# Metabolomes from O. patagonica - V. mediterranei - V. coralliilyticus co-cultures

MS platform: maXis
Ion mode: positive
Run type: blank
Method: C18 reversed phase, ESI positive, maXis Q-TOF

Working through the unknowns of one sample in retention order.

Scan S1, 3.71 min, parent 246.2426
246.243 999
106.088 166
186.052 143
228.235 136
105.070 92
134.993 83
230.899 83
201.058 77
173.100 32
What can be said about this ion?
The ion is C14H32NO2+.

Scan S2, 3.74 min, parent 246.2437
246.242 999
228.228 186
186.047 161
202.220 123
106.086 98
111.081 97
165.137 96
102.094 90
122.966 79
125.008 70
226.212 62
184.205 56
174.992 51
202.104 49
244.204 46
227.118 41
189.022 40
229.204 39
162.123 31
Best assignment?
The ion is C14H32NO2+. This scan alone may not settle the call.

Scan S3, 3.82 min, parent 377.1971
135.080 999 C9H11O+
209.117 429 C12H17O3+
136.082 113
136.061 74
161.095 60
291.171 51
137.063 50
173.054 49
180.112 49
195.031 48
170.039 43
99.043 42 C5H7O2+
268.959 42
331.222 41
202.067 38
137.090 36
275.064 36
262.148 35
134.940 32
229.003 27
296.179 26
157.094 22
313.216 22
What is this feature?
Tentative composition C21H29O6+. This scan alone may not settle the call.
Structure candidates for C21H28O6 [M+H]+, most likely first: Bisphenol A bis(2,3-dihydroxypropyl) ether, CC(C)(c1ccc(OCC(O)CO)cc1)c1ccc(OCC(O)CO)cc1 (0.45); something else (0.55)

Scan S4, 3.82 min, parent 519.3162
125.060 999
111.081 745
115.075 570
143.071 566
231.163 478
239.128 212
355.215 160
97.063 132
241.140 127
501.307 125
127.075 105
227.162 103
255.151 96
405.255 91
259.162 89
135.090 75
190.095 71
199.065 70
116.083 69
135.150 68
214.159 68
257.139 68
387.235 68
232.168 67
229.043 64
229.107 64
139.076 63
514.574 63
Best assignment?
Ranked ion formulas (unconfirmed): C27H43N4O6+ 0.19. Losses from the precursor: H2O to 501.307.

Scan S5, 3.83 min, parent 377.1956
135.080 999 C9H11O+
209.118 670 C12H17O3+ from *C(C)(C)c1ccc(OCC(O)CO)cc1
107.047 165
136.081 105
191.105 69 C12H15O2+
137.088 68
210.121 67
211.125 66
97.065 60 C6H9O+
203.053 50 C8H11O6+
127.091 49
290.998 49
304.154 48
332.157 47
134.106 44
209.233 44
145.102 43 C11H13+
201.165 43 C15H21+
263.091 37
282.127 35
107.080 35
133.061 32
295.144 31
257.174 30
195.113 29
139.077 27
141.025 24
What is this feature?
[M+H]+ of C21H28O6, probably Bisphenol A bis(2,3-dihydroxypropyl) ether, CC(C)(c1ccc(OCC(O)CO)cc1)c1ccc(OCC(O)CO)cc1.
Structure candidates for C21H28O6 [M+H]+, most likely first: Bisphenol A bis(2,3-dihydroxypropyl) ether, CC(C)(c1ccc(OCC(O)CO)cc1)c1ccc(OCC(O)CO)cc1 (0.82); something else (0.18)

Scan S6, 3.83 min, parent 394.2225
209.118 999 C12H17O3+ from *C(C)(C)c1ccc(OCC(O)CO)cc1
135.080 677 C9H11O+
210.121 192
149.023 98 C8H5O3+
225.062 82
312.007 80
114.941 78
305.156 77 C21H21O2+ (loss of H11NO4)
136.078 72
246.042 71
290.128 65
254.919 59
169.094 56
212.084 53
209.083 50
276.088 47
259.103 44
209.057 43
373.025 43
318.142 41
135.106 40
334.923 38
211.116 36
348.211 36
275.175 32
Which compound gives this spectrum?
[M+NH4]+ of C21H28O6, probably Bisphenol A bis(2,3-dihydroxypropyl) ether, CC(C)(c1ccc(OCC(O)CO)cc1)c1ccc(OCC(O)CO)cc1. Likely class: Benzene and substituted derivatives.
Structure candidates for C21H28O6 [M+NH4]+, most likely first: Bisphenol A bis(2,3-dihydroxypropyl) ether, CC(C)(c1ccc(OCC(O)CO)cc1)c1ccc(OCC(O)CO)cc1 (0.85); something else (0.15)

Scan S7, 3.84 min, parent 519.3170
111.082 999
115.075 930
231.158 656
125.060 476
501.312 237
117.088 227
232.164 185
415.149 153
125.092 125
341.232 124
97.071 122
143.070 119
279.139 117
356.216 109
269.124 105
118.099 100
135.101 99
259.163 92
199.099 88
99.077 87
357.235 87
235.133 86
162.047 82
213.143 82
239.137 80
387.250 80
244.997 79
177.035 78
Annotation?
By mass alone: 135.101 C6H15O3+, 118.099 C4H12N3O+.

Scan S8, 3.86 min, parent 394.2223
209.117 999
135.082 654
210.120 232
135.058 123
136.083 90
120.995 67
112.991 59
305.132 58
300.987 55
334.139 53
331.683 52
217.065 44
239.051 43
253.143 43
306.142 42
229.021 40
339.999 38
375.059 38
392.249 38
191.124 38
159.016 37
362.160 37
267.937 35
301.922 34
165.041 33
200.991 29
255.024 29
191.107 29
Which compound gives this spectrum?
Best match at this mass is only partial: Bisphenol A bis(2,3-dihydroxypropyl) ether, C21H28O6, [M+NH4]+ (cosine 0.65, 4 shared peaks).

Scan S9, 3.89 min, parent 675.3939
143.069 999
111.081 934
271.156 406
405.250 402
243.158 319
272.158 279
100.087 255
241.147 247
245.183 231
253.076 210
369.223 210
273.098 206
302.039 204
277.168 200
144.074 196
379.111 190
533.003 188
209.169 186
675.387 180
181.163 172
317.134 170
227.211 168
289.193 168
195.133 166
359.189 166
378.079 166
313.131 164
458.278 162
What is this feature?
By mass alone: 111.081 C7H11O+.

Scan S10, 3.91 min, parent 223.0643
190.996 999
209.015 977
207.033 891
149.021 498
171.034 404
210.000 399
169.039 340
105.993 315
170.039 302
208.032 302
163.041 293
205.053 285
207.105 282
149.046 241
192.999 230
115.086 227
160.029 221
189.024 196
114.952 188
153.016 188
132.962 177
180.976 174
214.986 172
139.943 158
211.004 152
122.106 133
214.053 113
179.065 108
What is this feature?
Losses from the precursor: H2O to 205.053.

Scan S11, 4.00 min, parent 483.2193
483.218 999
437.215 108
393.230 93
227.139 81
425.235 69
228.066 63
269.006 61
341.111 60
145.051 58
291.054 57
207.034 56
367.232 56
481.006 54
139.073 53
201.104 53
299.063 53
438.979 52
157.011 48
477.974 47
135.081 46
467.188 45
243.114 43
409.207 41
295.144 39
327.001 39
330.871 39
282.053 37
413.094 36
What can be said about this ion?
Losses from the precursor: CH2O2 to 437.215. By mass alone: 135.081 C9H11O+.

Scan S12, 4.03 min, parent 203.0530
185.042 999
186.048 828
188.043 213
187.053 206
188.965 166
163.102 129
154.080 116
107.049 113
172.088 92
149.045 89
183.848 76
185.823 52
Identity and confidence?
The ion is C12H11OS+. This scan alone may not settle the call.

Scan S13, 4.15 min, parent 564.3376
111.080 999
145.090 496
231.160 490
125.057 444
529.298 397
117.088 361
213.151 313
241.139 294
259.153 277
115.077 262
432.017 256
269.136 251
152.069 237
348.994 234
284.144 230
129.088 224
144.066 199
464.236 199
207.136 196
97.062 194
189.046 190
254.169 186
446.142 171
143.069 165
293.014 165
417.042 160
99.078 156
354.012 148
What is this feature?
By mass alone: 144.066 C6H10NO3+, 115.077 C6H11O2+.

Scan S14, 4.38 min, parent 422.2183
209.117 999 C12H17O3+
135.081 499 C9H11O+
103.039 431 C4H7O3+
237.111 396 C13H17O4+
173.097 334 C12H13O+
210.121 165
262.078 126
310.052 124
115.077 102
295.191 97 C17H27O4+
152.061 96
203.862 90
171.050 88 C4H11O7+
222.042 85 C10H8NO5+
257.142 85
162.101 78
138.054 77
393.963 77
295.152 76 C16H23O5+
267.136 75
219.110 75
307.000 75
345.081 74
174.122 71
247.092 70
136.094 69
331.235 69
359.249 69
Best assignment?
Tentative composition C22H32NO7+.

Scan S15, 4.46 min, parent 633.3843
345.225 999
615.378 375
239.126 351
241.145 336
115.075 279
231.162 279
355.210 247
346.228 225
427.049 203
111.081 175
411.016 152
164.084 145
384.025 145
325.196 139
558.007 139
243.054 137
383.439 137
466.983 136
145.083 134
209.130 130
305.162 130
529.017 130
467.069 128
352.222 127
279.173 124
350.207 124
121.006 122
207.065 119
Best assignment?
Ranked ion formulas (unconfirmed): C33H53N4O8+ 0.22. Losses from the precursor: H2O to 615.378.

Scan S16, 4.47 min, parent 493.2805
209.117 999 C12H17O3+
135.080 508 C9H11O+
161.096 206 C11H13O+
127.081 130
107.048 108 C7H7O+
237.022 99
108.056 95
211.127 89
173.093 87
490.998 87
201.013 84
341.172 84
135.048 83
239.106 80 C16H15O2+
210.124 74
363.143 72 C19H23O7+
317.048 71
491.305 71
99.081 70 C6H11O+
197.049 70
204.111 70
207.072 69
363.018 66
132.101 65
415.007 61
394.275 59
115.082 58
167.010 58
Identity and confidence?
C27H41O8+; most likely C27H40O8 as [M+H]+. No structure assigned. Likely class: Benzene and substituted derivatives. This scan alone may not settle the call.

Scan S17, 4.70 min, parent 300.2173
204.174 999 C14H22N+ (loss of C2H8O4)
191.166 268 C10H23O3+
97.067 144
267.000 133
144.099 129
109.067 125
121.087 125 C5H13O3+
173.051 116
183.047 113
254.959 98
95.013 92 C5H3O2+
285.152 82
248.062 80
217.147 70
173.092 68
165.166 66
257.247 62
175.077 60
What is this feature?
Tentative composition C16H30NO4+.

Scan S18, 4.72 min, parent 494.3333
115.076 999 C6H11O2+
345.227 349 C18H33O6+
459.299 250 C24H43O8+ (loss of H2O + NH3)
231.158 152 C12H23O4+
135.102 140 C6H15O3+
97.065 111 C6H9O+
213.149 72 C12H21O3+
460.304 67
117.092 64 C6H13O2+
229.144 47 C12H21O4+
99.083 35
441.284 34
116.076 34
249.170 33
173.042 29
180.022 28
123.082 28
232.164 28
430.266 25
329.027 25
344.214 25
257.002 23
372.028 22
177.067 22
325.043 21
208.024 21
304.992 21
140.997 21
Best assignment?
Tentatively 2,2-bis(6-hydroxyhexanoyloxymethyl)butyl 6-hydroxyhexanoate, CCC(COC(=O)CCCCCO)(COC(=O)CCCCCO)COC(=O)CCCCCO or a related isomer (C24H44O9, [M+NH4]+).
Structure candidates for C24H44O9 [M+NH4]+, most likely first: 2,2-bis(6-hydroxyhexanoyloxymethyl)butyl 6-hydroxyhexanoate, CCC(COC(=O)CCCCCO)(COC(=O)CCCCCO)COC(=O)CCCCCO (0.41); something else (0.59)

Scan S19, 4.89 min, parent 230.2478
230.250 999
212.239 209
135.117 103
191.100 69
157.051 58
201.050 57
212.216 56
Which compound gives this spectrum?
The ion is C14H32NO+. This scan alone may not settle the call.
